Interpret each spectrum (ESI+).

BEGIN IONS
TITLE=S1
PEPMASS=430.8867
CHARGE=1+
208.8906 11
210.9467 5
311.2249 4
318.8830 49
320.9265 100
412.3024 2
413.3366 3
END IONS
Likely inorganic or metal-containing ion. This scan alone may not settle the call. It comes off at 80.9 min.

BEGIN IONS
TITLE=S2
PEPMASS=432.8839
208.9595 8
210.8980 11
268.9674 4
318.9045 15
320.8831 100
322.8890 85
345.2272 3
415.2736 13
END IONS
Likely inorganic or metal-containing ion. This scan alone may not settle the call. It comes off at 81.0 min.

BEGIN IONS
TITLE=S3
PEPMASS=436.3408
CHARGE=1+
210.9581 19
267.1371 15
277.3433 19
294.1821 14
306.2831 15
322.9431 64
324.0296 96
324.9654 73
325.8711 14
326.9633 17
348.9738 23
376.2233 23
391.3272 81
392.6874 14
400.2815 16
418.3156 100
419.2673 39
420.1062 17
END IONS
Tentative composition C26H46NO4+. Much of the strong signal is not assigned to this ion. It comes off at 81.0 min.

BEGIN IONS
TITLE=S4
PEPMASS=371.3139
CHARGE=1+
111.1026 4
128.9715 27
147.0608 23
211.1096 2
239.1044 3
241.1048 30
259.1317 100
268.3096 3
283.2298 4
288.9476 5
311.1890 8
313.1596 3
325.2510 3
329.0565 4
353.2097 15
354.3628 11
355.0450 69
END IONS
Ion formula C22H43O4+; adduct and structure open. This scan alone may not settle the call. Much of the strong signal is not assigned to this ion. It comes off at 81.0 min.

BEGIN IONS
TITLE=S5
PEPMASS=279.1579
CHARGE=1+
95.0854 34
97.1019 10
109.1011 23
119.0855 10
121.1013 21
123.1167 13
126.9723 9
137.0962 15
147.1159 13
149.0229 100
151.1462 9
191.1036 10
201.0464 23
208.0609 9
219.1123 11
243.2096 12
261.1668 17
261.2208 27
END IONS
C16H23O4+; most likely C16H22O4 as [M+H]+. No structure assigned. Likely class: Benzene and substituted derivatives. This scan alone may not settle the call. It comes off at 81.0 min.
Chance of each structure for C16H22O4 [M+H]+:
  Dibutyl phthalate, CCCCOC(=O)c1ccccc1C(=O)OCCCC 30%
  Diisobutyl phthalate, CC(C)COC(=O)c1ccccc1C(=O)OCC(C)C 6%
  none of these 64%
Fragment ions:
  m/z 149.0229 C8H5O3+ (loss of C8H18O)
  m/z 147.1159 C11H15+ (loss of C5H8O4)
  m/z 137.0962 C9H13O+ (loss of C7H10O3)
  m/z 123.1167 C9H15+ (loss of C7H8O4)
  m/z 121.1013 C9H13+ (loss of C7H10O4)
  m/z 119.0855 C9H11+ (loss of C7H12O4)
  m/z 109.1011 C8H13+ (loss of C8H10O4)
  m/z 97.1019 C7H13+ (loss of C9H10O4)
  m/z 95.0854 C7H11+ (loss of C9H12O4)

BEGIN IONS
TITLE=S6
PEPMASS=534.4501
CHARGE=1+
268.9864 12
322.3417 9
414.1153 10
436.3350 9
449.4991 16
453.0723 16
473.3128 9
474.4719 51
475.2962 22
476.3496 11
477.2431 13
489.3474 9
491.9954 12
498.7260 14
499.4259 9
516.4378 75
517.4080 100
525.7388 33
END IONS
Tentative composition C33H60NO4+. It comes off at 81.1 min.

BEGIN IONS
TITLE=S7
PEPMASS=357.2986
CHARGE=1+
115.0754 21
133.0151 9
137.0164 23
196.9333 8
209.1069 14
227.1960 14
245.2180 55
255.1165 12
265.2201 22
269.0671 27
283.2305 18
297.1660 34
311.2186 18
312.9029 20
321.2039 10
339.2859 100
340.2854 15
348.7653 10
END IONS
Tentative composition C21H41O4+. Much of the strong signal is not assigned to this ion. It comes off at 81.1 min.

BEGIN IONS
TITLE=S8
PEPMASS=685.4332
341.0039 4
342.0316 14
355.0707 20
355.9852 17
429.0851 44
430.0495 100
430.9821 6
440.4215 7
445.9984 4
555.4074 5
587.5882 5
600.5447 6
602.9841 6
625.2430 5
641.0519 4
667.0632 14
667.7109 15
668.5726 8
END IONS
Ion formula C42H63NaO4P+; adduct and structure open. This ion alone may not settle the call. It comes off at 81.2 min.

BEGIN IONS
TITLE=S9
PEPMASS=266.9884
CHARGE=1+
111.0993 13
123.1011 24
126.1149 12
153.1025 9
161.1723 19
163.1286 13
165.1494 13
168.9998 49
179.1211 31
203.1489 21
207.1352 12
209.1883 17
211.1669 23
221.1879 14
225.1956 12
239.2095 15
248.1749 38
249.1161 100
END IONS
Likely inorganic or metal-containing ion. This scan alone may not settle the call. It comes off at 81.3 min.

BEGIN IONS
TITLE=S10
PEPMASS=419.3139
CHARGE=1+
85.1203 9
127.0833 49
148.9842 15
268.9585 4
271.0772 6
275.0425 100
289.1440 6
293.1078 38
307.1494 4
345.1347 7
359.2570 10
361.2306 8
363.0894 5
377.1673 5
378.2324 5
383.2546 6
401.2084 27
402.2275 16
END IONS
Tentative composition C26H43O4+. Much of the strong signal is not assigned to this ion. It comes off at 81.3 min.

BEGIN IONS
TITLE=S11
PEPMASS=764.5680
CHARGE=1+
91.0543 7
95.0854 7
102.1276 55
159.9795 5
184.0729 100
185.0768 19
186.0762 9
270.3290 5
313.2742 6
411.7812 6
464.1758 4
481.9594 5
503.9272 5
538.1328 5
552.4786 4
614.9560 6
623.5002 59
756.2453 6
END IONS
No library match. No confident formula. Small ions: 102.1276 C6H16N+, 95.0854 C7H11+, 91.0543 C7H7+. It comes off at 81.3 min.

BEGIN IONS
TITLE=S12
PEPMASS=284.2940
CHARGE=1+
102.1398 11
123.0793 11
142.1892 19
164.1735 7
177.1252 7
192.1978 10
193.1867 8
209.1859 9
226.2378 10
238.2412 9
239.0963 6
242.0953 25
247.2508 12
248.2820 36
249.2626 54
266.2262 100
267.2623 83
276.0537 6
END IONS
Tentative composition C18H38NO+. It comes off at 81.4 min.

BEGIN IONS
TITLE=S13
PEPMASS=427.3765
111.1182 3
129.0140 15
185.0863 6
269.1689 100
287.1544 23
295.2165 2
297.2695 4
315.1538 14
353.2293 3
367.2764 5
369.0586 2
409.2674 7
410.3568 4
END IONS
Ion formula C26H51O4+; adduct and structure open. This scan alone may not settle the call. Much of the strong signal is not assigned to this ion. It comes off at 81.4 min.

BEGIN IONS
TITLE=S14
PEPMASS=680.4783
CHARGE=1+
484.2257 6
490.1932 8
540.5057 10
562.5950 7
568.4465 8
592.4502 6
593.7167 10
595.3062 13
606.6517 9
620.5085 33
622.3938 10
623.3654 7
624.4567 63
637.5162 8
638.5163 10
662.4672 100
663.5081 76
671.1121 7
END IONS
Tentative composition C42H67NO4P+. This ion alone may not settle the call. It comes off at 81.5 min.

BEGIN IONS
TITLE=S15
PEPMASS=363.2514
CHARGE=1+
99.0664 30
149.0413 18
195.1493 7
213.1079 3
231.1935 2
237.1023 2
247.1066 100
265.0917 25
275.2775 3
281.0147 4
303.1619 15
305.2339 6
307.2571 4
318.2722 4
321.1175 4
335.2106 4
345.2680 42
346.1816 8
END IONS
Ion formula C22H35O4+; adduct and structure open. This scan alone may not settle the call. Much of the strong signal is not assigned to this ion. It comes off at 81.6 min.

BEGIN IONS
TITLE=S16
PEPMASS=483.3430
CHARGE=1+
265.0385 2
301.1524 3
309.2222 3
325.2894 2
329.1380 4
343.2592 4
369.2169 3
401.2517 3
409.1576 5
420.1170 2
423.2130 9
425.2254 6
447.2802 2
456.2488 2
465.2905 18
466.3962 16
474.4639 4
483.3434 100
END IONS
Tentative composition C29H48NaO4+. This ion alone may not settle the call. It comes off at 81.6 min.

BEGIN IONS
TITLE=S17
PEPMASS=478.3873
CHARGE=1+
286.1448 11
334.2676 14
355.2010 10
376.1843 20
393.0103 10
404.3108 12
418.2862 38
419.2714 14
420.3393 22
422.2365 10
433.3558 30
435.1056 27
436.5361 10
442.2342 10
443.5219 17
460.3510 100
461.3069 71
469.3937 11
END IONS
Tentative composition C29H52NO4+. It comes off at 81.7 min.

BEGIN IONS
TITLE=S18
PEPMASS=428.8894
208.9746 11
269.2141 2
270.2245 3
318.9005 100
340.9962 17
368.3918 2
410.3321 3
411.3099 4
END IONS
Ion formula C9H16Cl6O4P+; adduct and structure open. This scan alone may not settle the call. It comes off at 81.7 min.

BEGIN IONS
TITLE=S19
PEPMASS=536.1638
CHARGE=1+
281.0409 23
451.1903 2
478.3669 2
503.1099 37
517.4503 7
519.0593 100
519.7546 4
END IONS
Likely siloxane background ion. This scan alone may not settle the call. It comes off at 81.8 min.

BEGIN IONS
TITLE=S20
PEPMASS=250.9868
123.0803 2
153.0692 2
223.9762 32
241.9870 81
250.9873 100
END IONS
Likely inorganic or metal-containing ion. It comes off at 81.9 min.

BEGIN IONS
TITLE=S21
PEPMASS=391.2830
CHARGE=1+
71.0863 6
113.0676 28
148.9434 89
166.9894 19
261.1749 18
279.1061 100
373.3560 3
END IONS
Tentative composition C24H39O4+. This scan alone may not settle the call. Much of the strong signal is not assigned to this ion. It comes off at 81.9 min.

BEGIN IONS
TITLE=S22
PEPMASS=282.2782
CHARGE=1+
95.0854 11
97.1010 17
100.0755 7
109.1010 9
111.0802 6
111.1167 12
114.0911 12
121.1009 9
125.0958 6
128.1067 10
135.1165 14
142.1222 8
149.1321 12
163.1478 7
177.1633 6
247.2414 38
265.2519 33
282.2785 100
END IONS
Tentatively the lipid FA 18:1 amide (C18H35NO, [M+H]+). It comes off at 82.0 min.
Fragment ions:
  m/z 282.2785 precursor
  m/z 265.2519 C18H33O+ (loss of NH3)
  m/z 247.2414 C18H31+ (loss of H2O + NH3)
  m/z 149.1321 C11H17+ (loss of C7H19NO)
  m/z 142.1222 C8H16NO+ (loss of C10H20)
  m/z 135.1165 C10H15+ (loss of C8H21NO)
  m/z 128.1067 C7H14NO+ (loss of C11H22)
  m/z 125.0958 C8H13O+ (loss of C10H23N)
  m/z 121.1009 C9H13+ (loss of C9H23NO)
  m/z 114.0911 C6H12NO+ (loss of C12H24)
  m/z 111.1167 C8H15+ (loss of C10H21NO)
  m/z 111.0802 C7H11O+ (loss of C11H25N)
  m/z 109.1010 C8H13+ (loss of C10H23NO)
  m/z 100.0755 C5H10NO+ (loss of C13H26)
  m/z 97.1010 C7H13+ (loss of C11H23NO)
  m/z 95.0854 C7H11+ (loss of C11H25NO)

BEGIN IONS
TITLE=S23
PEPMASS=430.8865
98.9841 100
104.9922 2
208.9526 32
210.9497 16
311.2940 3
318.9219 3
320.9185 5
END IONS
Likely inorganic or metal-containing ion. It comes off at 82.0 min.

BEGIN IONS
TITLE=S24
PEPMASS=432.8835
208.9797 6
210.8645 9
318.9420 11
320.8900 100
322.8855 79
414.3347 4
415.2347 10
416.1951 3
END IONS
Likely inorganic or metal-containing ion. This scan alone may not settle the call. It comes off at 82.1 min.

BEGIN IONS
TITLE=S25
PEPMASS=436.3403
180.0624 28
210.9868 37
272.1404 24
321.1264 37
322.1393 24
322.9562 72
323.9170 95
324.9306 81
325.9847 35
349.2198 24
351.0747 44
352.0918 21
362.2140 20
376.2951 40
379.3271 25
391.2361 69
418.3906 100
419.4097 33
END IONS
Tentative composition C26H46NO4+. Much of the strong signal is not assigned to this ion. It comes off at 82.1 min.

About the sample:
Organism: Mus musculus
Instrument: LTQ Orbitrap Velos
Preparation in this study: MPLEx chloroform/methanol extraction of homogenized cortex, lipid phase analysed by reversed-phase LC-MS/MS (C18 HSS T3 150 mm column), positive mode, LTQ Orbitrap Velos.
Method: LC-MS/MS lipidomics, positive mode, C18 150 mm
Extract: MPLEx chloroform/methanol, lipid phase
Material: brain cortex
Time: 4 days
Strain: C57BL/6J
Treatment: wild-type West Nile virus
Project: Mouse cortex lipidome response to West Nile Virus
